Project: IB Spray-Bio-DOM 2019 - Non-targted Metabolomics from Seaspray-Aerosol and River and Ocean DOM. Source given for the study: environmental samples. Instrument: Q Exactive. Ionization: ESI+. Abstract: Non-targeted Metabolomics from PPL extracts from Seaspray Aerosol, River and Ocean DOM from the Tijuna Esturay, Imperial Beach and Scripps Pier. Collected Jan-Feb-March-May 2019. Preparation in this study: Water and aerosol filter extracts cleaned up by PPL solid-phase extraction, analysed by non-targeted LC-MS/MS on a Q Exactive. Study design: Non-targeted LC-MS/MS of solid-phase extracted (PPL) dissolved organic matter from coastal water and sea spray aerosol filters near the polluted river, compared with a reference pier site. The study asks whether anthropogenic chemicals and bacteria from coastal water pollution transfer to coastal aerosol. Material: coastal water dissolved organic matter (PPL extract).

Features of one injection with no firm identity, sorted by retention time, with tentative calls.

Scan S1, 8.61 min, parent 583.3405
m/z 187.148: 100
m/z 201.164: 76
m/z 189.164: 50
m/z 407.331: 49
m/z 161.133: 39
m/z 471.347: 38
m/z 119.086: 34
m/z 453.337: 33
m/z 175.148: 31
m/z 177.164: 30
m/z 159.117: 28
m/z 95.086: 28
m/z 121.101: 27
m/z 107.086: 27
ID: Low-mass fragments fit 161.133 C12H17+, 159.117 C12H15+, 121.101 C9H13+, 119.086 C9H11+, 107.086 C8H11+, 95.086 C7H11+. Ranked ion formulas (unconfirmed): C31H52O8P+ (100% of fragment height).

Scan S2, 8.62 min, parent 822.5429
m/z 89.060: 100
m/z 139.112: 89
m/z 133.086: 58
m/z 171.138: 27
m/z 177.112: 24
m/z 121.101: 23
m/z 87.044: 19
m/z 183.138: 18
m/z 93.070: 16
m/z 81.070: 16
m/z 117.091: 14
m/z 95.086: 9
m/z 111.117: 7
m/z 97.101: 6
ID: Low-mass fragments fit 171.138 C10H19O2+, 139.112 C9H15O+, 121.101 C9H13+, 117.091 C6H13O2+, 111.117 C8H15+, 97.101 C7H13+, 95.086 C7H11+, 93.070 C7H9+, 89.060 C4H9O2+, 87.044 C4H7O2+, 81.070 C6H9+.

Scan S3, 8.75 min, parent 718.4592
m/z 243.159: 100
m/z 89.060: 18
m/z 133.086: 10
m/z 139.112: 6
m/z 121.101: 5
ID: Ion C33H68NO15+, likely [M+NH4]+ of C33H64O15; structure open.
Peak formulas, by exact mass: 243.159 = C13H23O4+; 139.112 = C9H15O+; 121.101 = C9H13+; 89.060 = C4H9O2+

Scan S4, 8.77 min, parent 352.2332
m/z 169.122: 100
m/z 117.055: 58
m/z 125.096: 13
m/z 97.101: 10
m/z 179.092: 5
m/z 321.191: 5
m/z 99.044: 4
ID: Ion C16H34NO7+, likely [M+NH4]+ of C16H30O7; structure open.
Peak formulas, by exact mass: 321.191 = C15H29O7+ (CH5N lost); 179.092 = C7H15O5+; 169.122 = C10H17O2+; 125.096 = C8H13O+; 117.055 = C5H9O3+; 99.044 = C5H7O2+; 97.101 = C7H13+

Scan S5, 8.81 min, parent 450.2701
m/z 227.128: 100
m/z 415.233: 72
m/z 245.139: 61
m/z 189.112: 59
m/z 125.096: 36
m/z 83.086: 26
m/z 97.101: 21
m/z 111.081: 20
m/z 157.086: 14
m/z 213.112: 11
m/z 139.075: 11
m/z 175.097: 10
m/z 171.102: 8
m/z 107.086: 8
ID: Ion formula probably C21H40NO9+.
Peak formulas, by exact mass: 415.233 = C21H35O8+ (H2O + NH3 lost); 245.139 = C12H21O5+; 227.128 = C12H19O4+; 213.112 = C11H17O4+; 189.112 = C9H17O4+; 175.097 = C8H15O4+; 171.102 = C9H15O3+; 157.086 = C8H13O3+; 139.075 = C8H11O2+; 125.096 = C8H13O+; 111.081 = C7H11O+; 107.086 = C8H11+; 97.101 = C7H13+; 83.086 = C6H11+

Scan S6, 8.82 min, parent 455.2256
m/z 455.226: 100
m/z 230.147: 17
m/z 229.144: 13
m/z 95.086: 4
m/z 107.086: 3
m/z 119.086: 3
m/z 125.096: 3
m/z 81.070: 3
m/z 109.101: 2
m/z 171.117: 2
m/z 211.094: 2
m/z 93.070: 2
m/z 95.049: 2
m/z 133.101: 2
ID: Ion C21H36NaO9+, likely [M+Na]+ of C21H36O9; structure open. A better scan would help confirm this.
Peak formulas, by exact mass: 455.226 = C21H36NaO9+ precursor; 229.144 = C12H21O4+; 211.094 = C9H16NaO4+; 171.117 = C13H15+; 125.096 = C8H13O+; 119.086 = C9H11+; 109.101 = C8H13+; 107.086 = C8H11+; 95.086 = C7H11+; 95.049 = C6H7O+; 93.070 = C7H9+; 81.070 = C6H9+

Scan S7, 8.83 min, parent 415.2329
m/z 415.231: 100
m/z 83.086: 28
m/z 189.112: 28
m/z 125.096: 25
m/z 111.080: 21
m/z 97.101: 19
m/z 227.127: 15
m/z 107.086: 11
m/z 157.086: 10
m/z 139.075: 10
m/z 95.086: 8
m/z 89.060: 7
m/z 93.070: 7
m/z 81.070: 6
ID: Ion formula probably C21H35O8+.
Peak formulas, by exact mass: 415.231 = C21H35O8+ precursor; 189.112 = C9H17O4+; 157.086 = C8H13O3+; 139.075 = C8H11O2+; 125.096 = C8H13O+; 111.080 = C7H11O+; 107.086 = C8H11+; 97.101 = C7H13+; 95.086 = C7H11+; 93.070 = C7H9+; 89.060 = C4H9O2+; 83.086 = C6H11+; 81.070 = C6H9+

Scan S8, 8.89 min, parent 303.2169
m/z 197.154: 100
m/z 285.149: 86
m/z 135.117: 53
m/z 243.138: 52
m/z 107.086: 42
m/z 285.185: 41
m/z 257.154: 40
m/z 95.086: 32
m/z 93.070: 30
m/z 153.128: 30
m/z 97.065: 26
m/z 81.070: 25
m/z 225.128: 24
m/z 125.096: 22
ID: Ion C16H31O5+, likely [M+H]+ of C16H30O5; structure open.
Peak formulas, by exact mass: 197.154 = C12H21O2+; 153.128 = C10H17O+; 135.117 = C10H15+; 125.096 = C8H13O+; 107.086 = C8H11+; 97.065 = C6H9O+; 95.086 = C7H11+; 93.070 = C7H9+; 81.070 = C6H9+

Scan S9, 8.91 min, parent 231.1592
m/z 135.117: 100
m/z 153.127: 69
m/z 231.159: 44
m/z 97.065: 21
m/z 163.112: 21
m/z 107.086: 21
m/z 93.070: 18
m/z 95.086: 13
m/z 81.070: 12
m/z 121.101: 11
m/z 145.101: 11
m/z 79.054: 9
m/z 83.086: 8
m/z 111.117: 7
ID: [M+H]+ of C12H22O4; a weak lead is 11-methoxy-11-oxoundecanoic acid, COC(=O)CCCCCCCCCC(=O)O or something close to it.
Ranked candidates for C12H22O4 [M+H]+: 11-methoxy-11-oxoundecanoic acid, COC(=O)CCCCCCCCCC(=O)O 16%; Dodecanedioic acid, O=C(O)CCCCCCCCCCC(=O)O 13%; other 71%
Peak formulas, by exact mass: 231.159 = C12H23O4+ precursor; 163.112 = C11H15O+ (CH8O3 lost); 153.127 = C10H17O+ (C2H6O3 lost); 145.101 = C11H13+ (CH10O4 lost); 135.117 = C10H15+ (C2H8O4 lost); 121.101 = C9H13+; 111.117 = C8H15+; 107.086 = C8H11+; 97.065 = C6H9O+; 95.086 = C7H11+; 93.070 = C7H9+; 83.086 = C6H11+; 81.070 = C6H9+; 79.054 = C6H7+

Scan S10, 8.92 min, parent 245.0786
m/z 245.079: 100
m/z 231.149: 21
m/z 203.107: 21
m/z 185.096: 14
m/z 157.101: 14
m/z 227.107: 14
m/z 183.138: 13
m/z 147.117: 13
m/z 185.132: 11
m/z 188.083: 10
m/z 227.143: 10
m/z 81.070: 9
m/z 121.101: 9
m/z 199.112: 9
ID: Ion C12H14NaO4+, likely [M+Na]+ of C12H14O4; structure open.

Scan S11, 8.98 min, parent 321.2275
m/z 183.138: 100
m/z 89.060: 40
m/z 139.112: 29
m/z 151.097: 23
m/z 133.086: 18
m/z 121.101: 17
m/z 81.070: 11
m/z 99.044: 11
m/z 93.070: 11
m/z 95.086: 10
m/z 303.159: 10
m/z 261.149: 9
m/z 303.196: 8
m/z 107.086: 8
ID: Ion C16H33O6+, likely [M+H]+ of C16H32O6; structure open.
Peak formulas, by exact mass: 151.097 = C6H15O4+; 139.112 = C9H15O+; 121.101 = C9H13+; 107.086 = C8H11+; 99.044 = C5H7O2+; 95.086 = C7H11+; 93.070 = C7H9+; 89.060 = C4H9O2+; 81.070 = C6H9+

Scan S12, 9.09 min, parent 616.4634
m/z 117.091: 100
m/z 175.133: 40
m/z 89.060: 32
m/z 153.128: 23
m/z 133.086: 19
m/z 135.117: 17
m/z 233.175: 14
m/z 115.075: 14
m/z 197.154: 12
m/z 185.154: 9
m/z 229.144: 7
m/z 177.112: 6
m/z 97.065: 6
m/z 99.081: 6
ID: [M+NH4]+ of C30H62O11; probably PPG (10), CC(O)COC(C)COC(C)COC(C)COC(C)COC(C)COC(C)COC(C)COC(C)COC(C)CO or a near isomer. Likely class: Organooxygen compounds.
Ranked candidates for C30H62O11 [M+NH4]+: PPG (10), CC(O)COC(C)COC(C)COC(C)COC(C)COC(C)COC(C)COC(C)COC(C)COC(C)CO 46%; CC(O)COC(C)COC(C)COC(C)COC(C)COCC(C)OCC(C)OCC(C)OCC(C)OCC(C)O 5%; other 49%
Peak formulas, by exact mass: 233.175 = C12H25O4+; 229.144 = C12H21O4+; 197.154 = C12H21O2+; 185.154 = C11H21O2+; 177.112 = C8H17O4+; 175.133 = C9H19O3+; 153.128 = C10H17O+; 135.117 = C10H15+; 117.091 = C6H13O2+; 115.075 = C6H11O2+; 99.081 = C6H11O+; 97.065 = C6H9O+; 89.060 = C4H9O2+

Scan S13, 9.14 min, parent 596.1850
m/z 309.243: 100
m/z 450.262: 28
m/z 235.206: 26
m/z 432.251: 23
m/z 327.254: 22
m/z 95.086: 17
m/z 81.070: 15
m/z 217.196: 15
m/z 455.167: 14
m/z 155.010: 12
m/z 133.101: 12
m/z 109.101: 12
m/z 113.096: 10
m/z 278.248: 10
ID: Neutral losses: C2H8NO4P to 455.167. Low-mass fragments fit 113.096 C7H13O+, 109.101 C8H13+, 95.086 C7H11+, 81.070 C6H9+.

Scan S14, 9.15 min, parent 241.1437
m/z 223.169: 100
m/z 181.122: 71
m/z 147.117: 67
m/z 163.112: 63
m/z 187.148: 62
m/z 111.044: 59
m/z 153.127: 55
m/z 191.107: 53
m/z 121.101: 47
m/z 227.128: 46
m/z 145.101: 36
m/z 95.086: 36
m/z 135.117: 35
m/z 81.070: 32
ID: The ion is C13H21O4+.
Peak formulas, by exact mass: 227.128 = C12H19O4+ (CH2 lost); 191.107 = C12H15O2+ (CH6O2 lost); 181.122 = C11H17O2+ (C2H4O2 lost); 163.112 = C11H15O+ (C2H6O3 lost); 153.127 = C10H17O+ (C3H4O3 lost); 147.117 = C11H15+ (C2H6O4 lost); 145.101 = C11H13+ (C2H8O4 lost); 135.117 = C10H15+; 121.101 = C9H13+; 111.044 = C6H7O2+; 95.086 = C7H11+; 81.070 = C6H9+

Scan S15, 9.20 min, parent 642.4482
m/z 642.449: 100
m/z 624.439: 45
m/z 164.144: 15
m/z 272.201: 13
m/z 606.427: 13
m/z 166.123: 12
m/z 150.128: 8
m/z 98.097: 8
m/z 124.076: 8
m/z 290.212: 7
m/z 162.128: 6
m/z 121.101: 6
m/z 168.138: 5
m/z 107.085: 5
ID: Ion formula probably C37H60N3O6+.
Peak formulas, by exact mass: 642.449 = C37H60N3O6+ precursor; 624.439 = C37H58N3O5+ (H2O lost); 606.427 = C37H56N3O4+ (2 H2O lost); 290.212 = C18H28NO2+; 272.201 = C18H26NO+; 168.138 = C10H18NO+; 166.123 = C10H16NO+; 164.144 = C11H18N+; 162.128 = C11H16N+; 150.128 = C10H16N+; 124.076 = C7H10NO+; 121.101 = C9H13+; 107.085 = C8H11+; 98.097 = C6H12N+

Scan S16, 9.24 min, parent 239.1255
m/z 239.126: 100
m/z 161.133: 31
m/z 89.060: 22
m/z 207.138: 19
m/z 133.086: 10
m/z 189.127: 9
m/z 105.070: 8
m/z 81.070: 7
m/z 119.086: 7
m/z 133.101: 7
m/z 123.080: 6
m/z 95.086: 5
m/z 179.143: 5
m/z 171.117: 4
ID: Ion formula probably C11H20NaO4+.
Peak formulas, by exact mass: 239.126 = C11H20NaO4+ precursor; 123.080 = C8H11O+; 119.086 = C9H11+; 105.070 = C8H9+; 95.086 = C7H11+; 89.060 = C4H9O2+; 81.070 = C6H9+

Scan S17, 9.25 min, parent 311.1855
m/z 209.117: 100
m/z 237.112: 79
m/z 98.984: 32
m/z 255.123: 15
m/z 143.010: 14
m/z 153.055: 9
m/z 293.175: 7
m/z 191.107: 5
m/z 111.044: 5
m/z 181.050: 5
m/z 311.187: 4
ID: Ion C17H27O5+, likely [M+H]+ of C17H26O5; structure open.
Peak formulas, by exact mass: 311.187 = C17H27O5+ precursor; 293.175 = C17H25O4+ (H2O lost); 255.123 = C13H19O5+ (C4H8 lost); 237.112 = C13H17O4+ (C4H10O lost); 209.117 = C12H17O3+; 191.107 = C12H15O2+; 181.050 = C9H9O4+; 153.055 = C8H9O3+; 111.044 = C6H7O2+

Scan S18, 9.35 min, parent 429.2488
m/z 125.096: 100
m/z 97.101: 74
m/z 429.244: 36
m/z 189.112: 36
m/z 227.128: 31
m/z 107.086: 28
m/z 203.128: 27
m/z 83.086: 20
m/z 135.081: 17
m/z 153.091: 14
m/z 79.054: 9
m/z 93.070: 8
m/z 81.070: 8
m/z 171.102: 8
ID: Ion formula probably C22H37O8+.
Peak formulas, by exact mass: 429.244 = C22H37O8+ precursor; 227.128 = C12H19O4+; 203.128 = C10H19O4+; 189.112 = C9H17O4+; 171.102 = C9H15O3+; 153.091 = C9H13O2+; 135.081 = C9H11O+; 125.096 = C8H13O+; 107.086 = C8H11+; 97.101 = C7H13+; 93.070 = C7H9+; 83.086 = C6H11+; 81.070 = C6H9+; 79.054 = C6H7+

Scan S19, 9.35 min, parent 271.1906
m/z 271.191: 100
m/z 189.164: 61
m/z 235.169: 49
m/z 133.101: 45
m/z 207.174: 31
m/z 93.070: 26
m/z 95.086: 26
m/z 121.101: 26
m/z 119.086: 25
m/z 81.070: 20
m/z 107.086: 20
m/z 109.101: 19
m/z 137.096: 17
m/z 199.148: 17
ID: Ion C15H27O4+, likely [M+H]+ of C15H26O4; structure open. Likely class: Fatty Acyls.
Peak formulas, by exact mass: 271.191 = C15H27O4+ precursor; 235.169 = C15H23O2+ (2 H2O lost); 207.174 = C14H23O+ (CH2O2 + H2O lost); 199.148 = C15H19+ (H8O4 lost); 189.164 = C14H21+ (CH6O4 lost); 137.096 = C9H13O+; 121.101 = C9H13+; 119.086 = C9H11+; 109.101 = C8H13+; 107.086 = C8H11+; 95.086 = C7H11+; 93.070 = C7H9+; 81.070 = C6H9+

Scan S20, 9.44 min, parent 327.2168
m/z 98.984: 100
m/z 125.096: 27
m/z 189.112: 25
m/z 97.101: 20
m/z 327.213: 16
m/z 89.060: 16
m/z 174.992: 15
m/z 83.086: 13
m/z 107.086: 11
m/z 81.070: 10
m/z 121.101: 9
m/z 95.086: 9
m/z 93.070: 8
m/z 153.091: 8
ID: Ion formula probably C18H31O5+.

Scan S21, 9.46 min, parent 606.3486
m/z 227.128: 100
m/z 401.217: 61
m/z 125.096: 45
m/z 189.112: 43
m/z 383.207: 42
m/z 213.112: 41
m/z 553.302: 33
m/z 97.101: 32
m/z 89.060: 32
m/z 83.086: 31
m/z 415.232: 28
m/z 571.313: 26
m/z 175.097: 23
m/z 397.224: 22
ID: Ion formula probably C29H52NO12+.
Peak formulas, by exact mass: 571.313 = C29H47O11+ (H2O + NH3 lost); 553.302 = C29H45O10+ (2 H2O + NH3 lost); 415.232 = C21H35O8+; 401.217 = C20H33O8+; 397.224 = C21H33O7+; 383.207 = C20H31O7+; 227.128 = C12H19O4+; 213.112 = C11H17O4+; 189.112 = C9H17O4+; 175.097 = C8H15O4+; 125.096 = C8H13O+; 97.101 = C7H13+; 89.060 = C4H9O2+; 83.086 = C6H11+

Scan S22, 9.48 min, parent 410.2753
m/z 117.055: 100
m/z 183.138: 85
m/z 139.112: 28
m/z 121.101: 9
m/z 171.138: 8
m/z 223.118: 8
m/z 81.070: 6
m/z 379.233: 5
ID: Ion C19H40NO8+, likely [M+NH4]+ of C19H36O8; structure open.
Peak formulas, by exact mass: 379.233 = C18H35O8+ (CH5N lost); 223.118 = C9H19O6+; 183.138 = C11H19O2+; 171.138 = C10H19O2+; 139.112 = C9H15O+; 121.101 = C9H13+; 117.055 = C5H9O3+; 81.070 = C6H9+

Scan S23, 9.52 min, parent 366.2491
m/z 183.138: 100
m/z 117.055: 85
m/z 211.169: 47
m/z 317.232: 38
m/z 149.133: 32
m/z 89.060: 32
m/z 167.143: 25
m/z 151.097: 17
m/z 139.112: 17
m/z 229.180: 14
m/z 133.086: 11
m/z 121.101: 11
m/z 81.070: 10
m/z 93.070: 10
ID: Ion C17H36NO7+, likely [M+NH4]+ of C17H32O7; structure open. Likely class: Carboxylic acids and derivatives. A better scan would help confirm this.
Peak formulas, by exact mass: 229.180 = C13H25O3+; 183.138 = C11H19O2+; 167.143 = C11H19O+; 151.097 = C6H15O4+; 149.133 = C11H17+; 139.112 = C9H15O+; 121.101 = C9H13+; 117.055 = C5H9O3+; 93.070 = C7H9+; 89.060 = C4H9O2+; 81.070 = C6H9+

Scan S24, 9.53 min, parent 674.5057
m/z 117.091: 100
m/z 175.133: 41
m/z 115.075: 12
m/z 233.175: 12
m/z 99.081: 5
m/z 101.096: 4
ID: Likely PPG (11), CC(O)COC(C)COC(C)COC(C)COC(C)COC(C)COC(C)COC(C)COC(C)COC(C)COC(C)CO (C33H68O12, [M+NH4]+). Likely class: Organooxygen compounds.
Ranked candidates for C33H68O12 [M+NH4]+: PPG (11), CC(O)COC(C)COC(C)COC(C)COC(C)COC(C)COC(C)COC(C)COC(C)COC(C)COC(C)CO 71%; other 29%
Peak formulas, by exact mass: 233.175 = C12H25O4+; 175.133 = C9H19O3+; 117.091 = C6H13O2+; 115.075 = C6H11O2+; 101.096 = C6H13O+; 99.081 = C6H11O+

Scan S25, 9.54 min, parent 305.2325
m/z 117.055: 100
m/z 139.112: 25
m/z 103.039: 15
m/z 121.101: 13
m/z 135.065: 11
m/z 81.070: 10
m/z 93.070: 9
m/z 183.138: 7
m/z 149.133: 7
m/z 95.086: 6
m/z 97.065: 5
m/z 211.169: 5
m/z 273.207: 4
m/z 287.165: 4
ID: Ion C16H33O5+, likely [M+H]+ of C16H32O5; structure open. A better scan would help confirm this.
Peak formulas, by exact mass: 273.207 = C15H29O4+ (CH4O lost); 211.169 = C13H23O2+ (C3H10O3 lost); 149.133 = C11H17+; 139.112 = C9H15O+; 135.065 = C5H11O4+; 121.101 = C9H13+; 117.055 = C5H9O3+; 103.039 = C4H7O3+; 97.065 = C6H9O+; 95.086 = C7H11+; 93.070 = C7H9+; 81.070 = C6H9+

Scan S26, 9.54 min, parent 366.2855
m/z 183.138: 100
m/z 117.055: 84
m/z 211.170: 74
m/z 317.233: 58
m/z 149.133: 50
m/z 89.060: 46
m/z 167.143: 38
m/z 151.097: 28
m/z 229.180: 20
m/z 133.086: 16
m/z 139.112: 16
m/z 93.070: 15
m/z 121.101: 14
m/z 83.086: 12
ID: [M+NH4]+ of C18H36O6; a weak lead is 2-[2-[2-(2-hydroxyethoxy)ethoxy]ethoxy]ethyl decanoate, CCCCCCCCCC(=O)OCCOCCOCCOCCO or something close to it. Likely class: Fatty Acyls.
Peak formulas, by exact mass: 317.233 = C17H33O5+ (CH7NO lost); 183.138 = C11H19O2+; 167.143 = C11H19O+; 151.097 = C6H15O4+; 149.133 = C11H17+; 139.112 = C9H15O+; 121.101 = C9H13+; 117.055 = C5H9O3+; 93.070 = C7H9+; 89.060 = C4H9O2+; 83.086 = C6H11+

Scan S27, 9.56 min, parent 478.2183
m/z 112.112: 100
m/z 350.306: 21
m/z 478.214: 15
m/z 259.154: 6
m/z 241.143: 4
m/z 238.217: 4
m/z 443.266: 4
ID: Low-mass fragments fit 112.112 C7H14N+. Ranked ion formulas (unconfirmed): C23H32N3O8+ (82% of fragment height).

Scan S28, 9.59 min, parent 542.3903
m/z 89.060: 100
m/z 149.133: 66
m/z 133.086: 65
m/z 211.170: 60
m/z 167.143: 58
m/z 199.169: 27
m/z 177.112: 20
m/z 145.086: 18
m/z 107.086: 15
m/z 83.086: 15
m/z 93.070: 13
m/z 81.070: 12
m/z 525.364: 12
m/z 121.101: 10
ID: Ion formula probably C26H56NO10+. This spectrum alone may not be enough to confirm it.
Peak formulas, by exact mass: 525.364 = C26H53O10+ (NH3 lost); 211.170 = C13H23O2+; 199.169 = C12H23O2+; 177.112 = C8H17O4+; 167.143 = C11H19O+; 149.133 = C11H17+; 145.086 = C7H13O3+; 121.101 = C9H13+; 107.086 = C8H11+; 93.070 = C7H9+; 89.060 = C4H9O2+; 83.086 = C6H11+; 81.070 = C6H9+

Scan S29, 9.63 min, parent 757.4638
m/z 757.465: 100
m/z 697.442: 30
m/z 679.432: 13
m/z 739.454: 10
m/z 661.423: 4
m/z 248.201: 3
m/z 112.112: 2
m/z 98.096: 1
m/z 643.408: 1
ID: Ion C42H65N2O10+, likely [M+H]+ of C42H64N2O10; structure open.
Ranked candidates for C42H64N2O10 [M+H]+: CNCCNCC1(O)C2OC(=O)C=C2C2C(CC3(O)C2(C)CCC2C3(O)CC3CC(C(C)C4CCCC4)CCC4C(O)CCC2(C=O)C34OC(C)=O)C1O (in silico) 5%; CNCCNCC1(O)C2OC(=O)C=C2C2C(CC3(OC(C)=O)C2(C)CCC2C3(O)CC3CC(C(C)C4CCCC4)CCC4C(O)CCC2(C=O)C34O)C1O (in silico) 3%; CNCCNCC1(O)C2OC(=O)C=C2C2C(CC3(O)C2(C)CCC2C3(O)CC3CC(C(C)C4CCCC4)CCC4C(OC(C)=O)CCC2(C=O)C34O)C1O (in silico) 3%; other 89%
Peak formulas, by exact mass: 757.465 = C42H65N2O10+ precursor; 739.454 = C42H63N2O9+ (H2O lost); 697.442 = C40H61N2O8+ (C2H4O2 lost); 679.432 = C40H59N2O7+ (C2H6O3 lost); 661.423 = C40H57N2O6+ (C2H8O4 lost); 248.201 = C16H26NO+; 112.112 = C7H14N+; 98.096 = C6H12N+
